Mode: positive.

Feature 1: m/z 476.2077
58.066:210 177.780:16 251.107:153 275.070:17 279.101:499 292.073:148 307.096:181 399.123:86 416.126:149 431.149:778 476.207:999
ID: Neutral losses: C2H7N to 431.149. Ranked ion formulas (unconfirmed): C28H30NO6+ (92% of fragment height). The first would be C28H29NO6 as [M+H]+. If C28H30NO6+: fragment formulas: 431.149 C26H23O6+, 399.123 C25H19O5+, 307.096 C19H15O4+, 279.101 C18H15O3+, 251.107 C17H15O2+, 58.066 C3H8N+. Retention 316 s.

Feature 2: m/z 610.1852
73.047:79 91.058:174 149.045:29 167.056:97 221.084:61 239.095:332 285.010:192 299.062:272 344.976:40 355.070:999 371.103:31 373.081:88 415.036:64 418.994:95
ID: Likely siloxane background ion. (p = 0.95). Retention 317 s.

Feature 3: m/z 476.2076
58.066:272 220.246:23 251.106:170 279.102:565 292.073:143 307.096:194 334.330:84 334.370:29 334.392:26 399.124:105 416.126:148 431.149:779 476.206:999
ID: Neutral losses: C2H7N to 431.149. Ranked ion formulas (unconfirmed): C28H30NO6+ (84% of fragment height). The first would be C28H29NO6 as [M+H]+. Retention 317 s.

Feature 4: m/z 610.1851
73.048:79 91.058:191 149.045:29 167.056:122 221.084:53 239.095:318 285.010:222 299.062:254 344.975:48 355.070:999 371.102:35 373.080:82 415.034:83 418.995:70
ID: Likely siloxane background ion. (p = 0.95). Retention 317 s.

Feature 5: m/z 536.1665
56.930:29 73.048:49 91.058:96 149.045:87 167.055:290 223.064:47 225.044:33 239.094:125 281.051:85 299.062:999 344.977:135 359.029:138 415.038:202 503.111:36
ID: Likely siloxane background ion. (p = 0.95). Retention 318 s.

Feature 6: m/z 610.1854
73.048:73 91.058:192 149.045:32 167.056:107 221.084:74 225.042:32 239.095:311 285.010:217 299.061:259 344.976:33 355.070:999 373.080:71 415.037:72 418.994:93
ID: Likely siloxane background ion. (p = 0.95). Retention 318 s.

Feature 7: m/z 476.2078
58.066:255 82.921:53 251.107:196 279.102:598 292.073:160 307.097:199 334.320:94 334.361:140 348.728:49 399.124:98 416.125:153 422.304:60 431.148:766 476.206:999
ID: Ranked ion formulas (unconfirmed): C28H30NO6+ (72% of fragment height). Retention 318 s.

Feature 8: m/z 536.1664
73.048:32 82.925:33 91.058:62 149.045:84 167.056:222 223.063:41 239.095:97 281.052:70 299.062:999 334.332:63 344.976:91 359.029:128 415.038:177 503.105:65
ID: Likely siloxane background ion. (p = 0.95). Retention 319 s.

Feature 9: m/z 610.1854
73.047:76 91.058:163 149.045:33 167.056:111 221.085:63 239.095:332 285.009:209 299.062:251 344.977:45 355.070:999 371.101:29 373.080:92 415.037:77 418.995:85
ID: Likely siloxane background ion. (p = 0.95). Retention 319 s.

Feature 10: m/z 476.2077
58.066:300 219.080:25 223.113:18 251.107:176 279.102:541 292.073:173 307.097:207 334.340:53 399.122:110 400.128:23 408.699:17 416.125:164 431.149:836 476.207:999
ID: Neutral losses: C2H7N to 431.149. Ranked ion formulas (unconfirmed): C28H30NO6+ (88% of fragment height). The first would be C28H29NO6 as [M+H]+. If C28H30NO6+: peaks explained: 431.149 C26H23O6+, 399.122 C25H19O5+, 307.097 C19H15O4+, 279.102 C18H15O3+, 251.107 C17H15O2+, 58.066 C3H8N+. Retention 319 s.

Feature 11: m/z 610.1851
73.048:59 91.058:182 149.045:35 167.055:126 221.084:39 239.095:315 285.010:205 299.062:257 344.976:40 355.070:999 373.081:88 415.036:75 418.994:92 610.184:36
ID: Likely siloxane background ion. (p = 0.95). Retention 319 s.

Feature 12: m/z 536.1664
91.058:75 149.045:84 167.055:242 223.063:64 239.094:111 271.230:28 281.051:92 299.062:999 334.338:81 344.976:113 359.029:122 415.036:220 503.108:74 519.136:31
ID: Likely siloxane background ion. (p = 0.95). Retention 320 s.

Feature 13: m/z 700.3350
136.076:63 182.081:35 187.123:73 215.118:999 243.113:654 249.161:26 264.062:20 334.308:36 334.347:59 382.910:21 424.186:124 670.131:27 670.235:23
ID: Likely formula C38H45N5O8 ([M+H]+, ion C38H46N5O8+). Class: Carboxylic acids and derivatives. This scan alone may not settle the call. (p = 0.78). Retention 320 s.

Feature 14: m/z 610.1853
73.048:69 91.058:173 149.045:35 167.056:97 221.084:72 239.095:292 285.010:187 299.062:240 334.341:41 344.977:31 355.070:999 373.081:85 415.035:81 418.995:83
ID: Likely siloxane background ion. (p = 0.95). Retention 320 s.

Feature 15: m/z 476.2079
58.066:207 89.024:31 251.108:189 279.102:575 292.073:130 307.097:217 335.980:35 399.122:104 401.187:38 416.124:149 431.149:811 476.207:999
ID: Neutral losses: C2H7N to 431.149. Ranked ion formulas (unconfirmed): C28H30NO6+ (92% of fragment height). The first would be C28H29NO6 as [M+H]+. Retention 320 s.

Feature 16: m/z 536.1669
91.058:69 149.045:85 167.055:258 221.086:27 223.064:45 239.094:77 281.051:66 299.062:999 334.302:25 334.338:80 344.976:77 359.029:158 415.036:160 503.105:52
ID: Likely siloxane background ion. (p = 0.95). Retention 321 s.

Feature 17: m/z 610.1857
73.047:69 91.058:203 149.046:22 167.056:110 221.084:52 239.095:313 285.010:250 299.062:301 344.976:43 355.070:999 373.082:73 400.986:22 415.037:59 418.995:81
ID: Likely siloxane background ion. (p = 0.95). Retention 321 s.

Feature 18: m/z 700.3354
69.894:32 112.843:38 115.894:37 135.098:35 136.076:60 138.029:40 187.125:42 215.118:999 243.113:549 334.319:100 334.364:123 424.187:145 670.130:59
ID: Likely formula C38H45N5O8 ([M+H]+, ion C38H46N5O8+). Class: Carboxylic acids and derivatives. This scan alone may not settle the call. (p = 0.80). Retention 321 s.

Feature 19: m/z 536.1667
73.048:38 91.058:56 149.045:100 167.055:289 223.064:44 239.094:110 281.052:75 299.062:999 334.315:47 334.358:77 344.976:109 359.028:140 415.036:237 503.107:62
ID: Likely siloxane background ion. (p = 0.95). Retention 321 s.

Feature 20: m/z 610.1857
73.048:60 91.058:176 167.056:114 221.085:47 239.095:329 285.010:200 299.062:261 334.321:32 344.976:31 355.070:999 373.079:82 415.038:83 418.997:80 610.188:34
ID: Likely siloxane background ion. (p = 0.95). Retention 322 s.

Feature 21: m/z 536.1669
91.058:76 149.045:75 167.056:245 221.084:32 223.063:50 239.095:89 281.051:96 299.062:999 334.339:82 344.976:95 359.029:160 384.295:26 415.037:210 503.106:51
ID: Likely siloxane background ion. (p = 0.95). Retention 322 s.

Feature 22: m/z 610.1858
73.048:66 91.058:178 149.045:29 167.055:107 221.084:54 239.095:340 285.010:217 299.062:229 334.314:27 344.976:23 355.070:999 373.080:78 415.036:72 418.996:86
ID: Likely siloxane background ion. (p = 0.95). Retention 322 s.

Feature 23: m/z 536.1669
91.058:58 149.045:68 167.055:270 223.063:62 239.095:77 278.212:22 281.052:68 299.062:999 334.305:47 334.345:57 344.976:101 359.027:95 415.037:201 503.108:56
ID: Likely siloxane background ion. (p = 0.95). Retention 323 s.

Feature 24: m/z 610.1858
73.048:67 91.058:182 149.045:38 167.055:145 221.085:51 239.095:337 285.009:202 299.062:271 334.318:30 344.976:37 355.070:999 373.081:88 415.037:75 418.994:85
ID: Likely siloxane background ion. (p = 0.95). Retention 323 s.

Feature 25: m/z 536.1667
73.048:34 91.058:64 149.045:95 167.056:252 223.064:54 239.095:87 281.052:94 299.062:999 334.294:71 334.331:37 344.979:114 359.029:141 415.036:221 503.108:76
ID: Likely siloxane background ion. (p = 0.95). Retention 323 s.

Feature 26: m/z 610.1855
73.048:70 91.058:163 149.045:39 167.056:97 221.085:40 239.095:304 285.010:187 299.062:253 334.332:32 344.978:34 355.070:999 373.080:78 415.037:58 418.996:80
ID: Likely siloxane background ion. (p = 0.95). Retention 324 s.

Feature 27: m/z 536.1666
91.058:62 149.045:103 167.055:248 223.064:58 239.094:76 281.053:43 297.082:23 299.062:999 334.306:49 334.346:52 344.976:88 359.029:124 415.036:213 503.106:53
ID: Likely siloxane background ion. (p = 0.95). Retention 324 s.

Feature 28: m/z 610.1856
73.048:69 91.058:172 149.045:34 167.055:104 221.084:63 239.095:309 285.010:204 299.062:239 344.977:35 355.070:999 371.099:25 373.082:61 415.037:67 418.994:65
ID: Likely siloxane background ion. (p = 0.95). Retention 325 s.

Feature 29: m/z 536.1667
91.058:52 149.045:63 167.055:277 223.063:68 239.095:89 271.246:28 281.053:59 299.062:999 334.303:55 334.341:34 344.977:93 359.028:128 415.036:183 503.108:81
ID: Likely siloxane background ion. (p = 0.95). Retention 325 s.

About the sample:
Source: Althaea officinalis
Acquired on: Orbitrap Fusion
Material: stem
Setting: botanical garden, adult live plants
Data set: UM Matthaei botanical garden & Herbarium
